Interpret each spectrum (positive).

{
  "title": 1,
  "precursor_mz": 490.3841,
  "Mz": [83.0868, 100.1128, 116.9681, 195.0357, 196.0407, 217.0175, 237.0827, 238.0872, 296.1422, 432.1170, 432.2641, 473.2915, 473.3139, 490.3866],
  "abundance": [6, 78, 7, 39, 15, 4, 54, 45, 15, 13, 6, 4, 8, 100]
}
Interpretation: Small ions: 100.1128 C6H14N+, 83.0868 C6H11+. It comes off at 698 s.

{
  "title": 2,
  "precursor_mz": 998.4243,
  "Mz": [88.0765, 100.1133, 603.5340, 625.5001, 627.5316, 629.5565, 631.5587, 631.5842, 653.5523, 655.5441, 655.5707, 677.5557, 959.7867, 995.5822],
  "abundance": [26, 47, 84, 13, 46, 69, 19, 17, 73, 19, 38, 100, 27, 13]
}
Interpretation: Small ions: 100.1133 C6H14N+, 88.0765 C4H10NO+. It comes off at 632 s.

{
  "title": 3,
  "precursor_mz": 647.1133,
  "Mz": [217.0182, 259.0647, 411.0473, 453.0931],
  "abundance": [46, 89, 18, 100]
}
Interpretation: Formula candidates: C34H24NaO12+ (score 0.15, explains 91%). It comes off at 871 s.

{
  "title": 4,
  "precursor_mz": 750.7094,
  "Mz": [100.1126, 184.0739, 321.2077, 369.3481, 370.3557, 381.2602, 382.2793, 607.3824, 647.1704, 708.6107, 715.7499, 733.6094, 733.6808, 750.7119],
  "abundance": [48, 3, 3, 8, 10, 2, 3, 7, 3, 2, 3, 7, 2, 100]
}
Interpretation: Small ions: 100.1126 C6H14N+. Formula candidates: C46H92N3O4+ (score 0.20, explains 64%). It comes off at 663 s.

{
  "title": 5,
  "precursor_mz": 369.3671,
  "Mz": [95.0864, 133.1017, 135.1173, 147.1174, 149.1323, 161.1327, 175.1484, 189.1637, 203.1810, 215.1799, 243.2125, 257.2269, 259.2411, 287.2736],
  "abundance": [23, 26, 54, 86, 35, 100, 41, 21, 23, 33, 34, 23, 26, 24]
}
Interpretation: Small ions: 161.1327 C12H17+, 149.1323 C11H17+, 147.1174 C11H15+, 135.1173 C10H15+, 133.1017 C10H13+, 95.0864 C7H11+. It comes off at 662 s.

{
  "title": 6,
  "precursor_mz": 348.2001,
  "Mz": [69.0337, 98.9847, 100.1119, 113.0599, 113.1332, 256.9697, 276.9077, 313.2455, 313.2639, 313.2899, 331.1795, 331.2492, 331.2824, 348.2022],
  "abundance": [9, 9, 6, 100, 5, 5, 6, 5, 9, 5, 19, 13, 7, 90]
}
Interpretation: Tentatively Tetraethylene glycol dimethacrylate, C=C(C)C(=O)OCCOCCOCCOCCOC(=O)C(=C)C (C16H26O7, [M+NH4]+). A better scan would help confirm this. It comes off at 1163 s.
Possible structures for C16H26O7 [M+NH4]+ (probability): Tetraethylene glycol dimethacrylate, C=C(C)C(=O)OCCOCCOCCOCCOC(=O)C(=C)C: 68%; none of these: 32%
Annotated peaks: 348.2022 C16H30NO7+ (precursor); 113.1332 C8H17+; 113.0599 C6H9O2+; 69.0337 C4H5O+

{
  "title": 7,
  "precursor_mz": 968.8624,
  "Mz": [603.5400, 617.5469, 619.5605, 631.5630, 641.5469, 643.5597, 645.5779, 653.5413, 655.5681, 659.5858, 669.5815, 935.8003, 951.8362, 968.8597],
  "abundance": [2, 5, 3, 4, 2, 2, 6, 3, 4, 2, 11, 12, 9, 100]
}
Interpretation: Ion formula C62H114NO6+; adduct and structure open. It comes off at 655 s.
Annotated peaks: 968.8597 C62H114NO6+ (precursor); 951.8362 C62H111O6+ (loss of NH3); 669.5815 C44H77O4+; 659.5858 C42H77NO4+•; 655.5681 C43H75O4+; 653.5413 C42H71NO4+•; 631.5630 C41H75O4+; 603.5400 C39H71O4+

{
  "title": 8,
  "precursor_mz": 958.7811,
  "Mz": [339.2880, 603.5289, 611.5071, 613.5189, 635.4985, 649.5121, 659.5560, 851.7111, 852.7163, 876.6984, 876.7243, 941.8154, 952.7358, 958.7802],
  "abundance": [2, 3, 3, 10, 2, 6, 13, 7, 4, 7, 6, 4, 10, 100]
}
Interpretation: Ion formula probably C62H104NO6+. Class: Glycerolipids. It comes off at 613 s.
Annotated peaks: 958.7802 C62H104NO6+ (precursor); 876.7243 C60H94NO3+ (loss of C2H10O3); 876.6984 C60H92O4+•; 852.7163 C55H96O6+•; 851.7111 C55H95O6+; 649.5121 C42H67NO4+•; 613.5189 C40H69O4+; 339.2880 C21H39O3+

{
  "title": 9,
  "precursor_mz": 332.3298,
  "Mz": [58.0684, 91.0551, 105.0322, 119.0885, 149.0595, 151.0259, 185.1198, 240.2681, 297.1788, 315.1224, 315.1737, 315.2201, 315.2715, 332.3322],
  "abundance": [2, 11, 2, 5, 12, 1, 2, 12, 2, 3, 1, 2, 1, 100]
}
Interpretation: Ion formula probably C23H42N+. This spectrum alone may not be enough to confirm it. It comes off at 654 s.

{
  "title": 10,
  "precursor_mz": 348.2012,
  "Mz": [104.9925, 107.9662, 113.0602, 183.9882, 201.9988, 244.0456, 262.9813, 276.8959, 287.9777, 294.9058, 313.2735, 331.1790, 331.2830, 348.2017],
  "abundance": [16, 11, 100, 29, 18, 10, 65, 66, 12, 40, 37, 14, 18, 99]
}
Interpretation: [M+NH4]+ of C16H26O7; a weak lead is Tetraethylene glycol dimethacrylate, C=C(C)C(=O)OCCOCCOCCOCCOC(=O)C(=C)C or something close to it. It comes off at 912 s.

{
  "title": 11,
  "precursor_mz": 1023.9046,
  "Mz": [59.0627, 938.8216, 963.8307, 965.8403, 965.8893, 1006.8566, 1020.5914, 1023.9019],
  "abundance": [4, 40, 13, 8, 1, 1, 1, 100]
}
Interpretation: Ion formula probably C65H119N2O6+. Another ion of the same compound would help confirm this. It comes off at 664 s.
Annotated peaks: 1023.9019 C65H119N2O6+ (precursor); 965.8403 C62H111NO6+•; 963.8307 C62H109NO6+•; 938.8216 C60H108NO6+ (loss of C5H11N)

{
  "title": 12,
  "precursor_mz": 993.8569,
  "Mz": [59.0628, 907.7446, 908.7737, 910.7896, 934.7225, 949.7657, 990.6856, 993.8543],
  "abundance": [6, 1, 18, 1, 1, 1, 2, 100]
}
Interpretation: Ion formula probably C63H113N2O6+. Another ion of the same compound would help confirm this. It comes off at 637 s.
Annotated peaks: 993.8543 C63H113N2O6+ (precursor); 908.7737 C58H102NO6+ (loss of C5H11N)

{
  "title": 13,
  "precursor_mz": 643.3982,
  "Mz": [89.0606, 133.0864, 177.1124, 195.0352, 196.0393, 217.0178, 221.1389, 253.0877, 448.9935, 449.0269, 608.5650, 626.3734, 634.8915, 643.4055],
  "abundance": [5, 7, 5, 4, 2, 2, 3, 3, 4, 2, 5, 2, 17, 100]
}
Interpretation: Neutral losses: NH3 to 626.3734. Small ions: 89.0606 C4H9O2+. Possible markers: 89.0606 (polyethylene glycol unit). It comes off at 777 s.

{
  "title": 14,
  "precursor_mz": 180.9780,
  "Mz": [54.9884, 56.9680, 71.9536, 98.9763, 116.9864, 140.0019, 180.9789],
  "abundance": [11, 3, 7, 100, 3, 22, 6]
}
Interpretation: Likely inorganic or metal-containing ion. It comes off at 1121 s.

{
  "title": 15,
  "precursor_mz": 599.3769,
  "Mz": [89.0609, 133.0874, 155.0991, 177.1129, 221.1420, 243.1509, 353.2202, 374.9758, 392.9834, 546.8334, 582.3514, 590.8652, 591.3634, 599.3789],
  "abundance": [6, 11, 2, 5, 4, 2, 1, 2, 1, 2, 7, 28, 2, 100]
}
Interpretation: Neutral losses: NH3 to 582.3514. Small ions: 89.0609 C4H9O2+. Possible markers: 89.0609 (polyethylene glycol unit). It comes off at 1080 s.

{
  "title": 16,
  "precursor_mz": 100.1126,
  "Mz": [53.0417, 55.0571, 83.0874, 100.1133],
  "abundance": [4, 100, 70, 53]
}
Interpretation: Ion formula C6H14N+; adduct and structure open. It comes off at 1080 s.

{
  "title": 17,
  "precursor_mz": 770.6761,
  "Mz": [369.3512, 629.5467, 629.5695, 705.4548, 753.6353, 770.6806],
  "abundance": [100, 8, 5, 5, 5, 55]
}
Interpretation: A weak lead: CE 26:6, C53H84O2, [M+NH4]+. It comes off at 663 s.
Annotated peaks: 770.6806 C53H88NO2+ (precursor); 629.5695 C45H73O+; 369.3512 C27H45+

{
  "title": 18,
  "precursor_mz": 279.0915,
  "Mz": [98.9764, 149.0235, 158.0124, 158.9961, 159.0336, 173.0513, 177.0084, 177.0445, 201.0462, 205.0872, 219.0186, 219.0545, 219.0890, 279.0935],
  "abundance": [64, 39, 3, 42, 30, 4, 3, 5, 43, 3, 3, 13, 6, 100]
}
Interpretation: Likely metal adduct ion. It comes off at 696 s.

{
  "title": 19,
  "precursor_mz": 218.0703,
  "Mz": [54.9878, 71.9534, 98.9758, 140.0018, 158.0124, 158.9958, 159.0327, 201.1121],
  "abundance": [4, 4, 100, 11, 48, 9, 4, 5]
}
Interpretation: Probably not a sample metabolite as such: calcium adduct ion, CaC7H16NO4+. It comes off at 1179 s.

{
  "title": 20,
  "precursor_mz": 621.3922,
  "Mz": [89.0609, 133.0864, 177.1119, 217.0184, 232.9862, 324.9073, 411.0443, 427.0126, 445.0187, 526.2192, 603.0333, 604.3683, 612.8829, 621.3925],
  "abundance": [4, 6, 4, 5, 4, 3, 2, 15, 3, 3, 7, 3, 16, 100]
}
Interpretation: Neutral losses: NH3 to 604.3683. Small ions: 89.0609 C4H9O2+. Possible markers: 89.0609 (polyethylene glycol unit). It comes off at 758 s.

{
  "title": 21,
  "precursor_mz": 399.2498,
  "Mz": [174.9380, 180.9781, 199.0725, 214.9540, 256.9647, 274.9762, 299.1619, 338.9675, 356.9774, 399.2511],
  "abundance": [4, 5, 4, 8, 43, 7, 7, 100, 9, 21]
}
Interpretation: Ion formula probably C18H40O7P+. Some main peaks are unassigned, so the spectrum may be mixed. It comes off at 1146 s.

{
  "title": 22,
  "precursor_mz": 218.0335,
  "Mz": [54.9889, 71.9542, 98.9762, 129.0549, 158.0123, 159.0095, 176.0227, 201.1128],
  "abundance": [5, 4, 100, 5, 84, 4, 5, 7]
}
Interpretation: Probably not a sample metabolite as such: calcium adduct ion, CaC6H12NO5+. It comes off at 782 s.

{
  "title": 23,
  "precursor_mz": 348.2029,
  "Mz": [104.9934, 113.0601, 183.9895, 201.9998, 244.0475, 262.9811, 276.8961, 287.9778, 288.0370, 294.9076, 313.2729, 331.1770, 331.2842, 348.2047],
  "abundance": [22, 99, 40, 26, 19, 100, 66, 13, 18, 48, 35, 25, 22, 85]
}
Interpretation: Ion formula probably C16H30NO7+. Some main peaks are unassigned, so the spectrum may be mixed. It comes off at 1023 s.

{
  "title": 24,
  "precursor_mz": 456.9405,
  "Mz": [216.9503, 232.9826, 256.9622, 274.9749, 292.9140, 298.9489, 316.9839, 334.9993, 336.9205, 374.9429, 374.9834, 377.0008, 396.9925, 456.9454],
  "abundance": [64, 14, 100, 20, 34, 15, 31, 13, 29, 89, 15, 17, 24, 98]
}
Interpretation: Likely inorganic or metal-containing ion. It comes off at 1103 s.

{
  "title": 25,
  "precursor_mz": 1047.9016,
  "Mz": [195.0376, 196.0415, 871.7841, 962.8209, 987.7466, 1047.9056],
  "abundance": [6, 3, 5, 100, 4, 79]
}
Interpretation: Ion formula probably C67H119N2O6+. Another ion of the same compound would help confirm this. It comes off at 656 s.
Annotated peaks: 1047.9056 C67H119N2O6+ (precursor); 962.8209 C62H108NO6+ (loss of C5H11N); 871.7841 C55H103N2O5+

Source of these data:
Sample origin: Homo sapiens
Strain: Huh-7
Method: positive mode QTOF
Material: cultured liver cells
Project: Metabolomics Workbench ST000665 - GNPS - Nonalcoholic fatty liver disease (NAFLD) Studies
